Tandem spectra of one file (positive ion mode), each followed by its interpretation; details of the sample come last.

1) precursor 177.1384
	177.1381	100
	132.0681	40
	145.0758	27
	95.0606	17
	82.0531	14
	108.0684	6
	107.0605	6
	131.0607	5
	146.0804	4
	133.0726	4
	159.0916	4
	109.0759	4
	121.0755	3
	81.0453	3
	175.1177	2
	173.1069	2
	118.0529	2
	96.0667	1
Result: Ion C11H17N2+, likely [M+H]+ of C11H16N2; structure open. Retention 6.3 min.

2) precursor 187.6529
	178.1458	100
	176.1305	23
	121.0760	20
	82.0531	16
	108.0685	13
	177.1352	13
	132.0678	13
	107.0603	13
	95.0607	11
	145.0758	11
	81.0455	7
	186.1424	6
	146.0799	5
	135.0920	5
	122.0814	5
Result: Formula: undetermined. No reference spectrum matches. Retention 6.3 min.

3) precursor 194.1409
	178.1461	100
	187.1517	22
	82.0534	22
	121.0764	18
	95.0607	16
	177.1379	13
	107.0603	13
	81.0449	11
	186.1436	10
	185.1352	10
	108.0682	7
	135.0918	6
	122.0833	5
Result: By mass alone: 135.0918 C8H11N2+, 107.0603 C6H7N2+, 95.0607 C5H7N2+, 81.0449 C4H5N2+. Formula: undetermined. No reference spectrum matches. Retention 6.4 min.

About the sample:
Organism or sample type: Lamellodysidea (sponge)
Preparation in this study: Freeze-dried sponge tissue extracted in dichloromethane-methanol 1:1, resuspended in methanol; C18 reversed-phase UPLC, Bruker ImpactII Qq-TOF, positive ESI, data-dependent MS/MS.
This injection: extract: dichloromethane-methanol (1:1); method: C18 reversed phase, positive ESI, Bruker ImpactII Qq-TOF; setting: Solomon Islands; material: frozen sponge tissue
Study: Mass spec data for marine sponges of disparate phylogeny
Tags: Marine sponge, Natural products
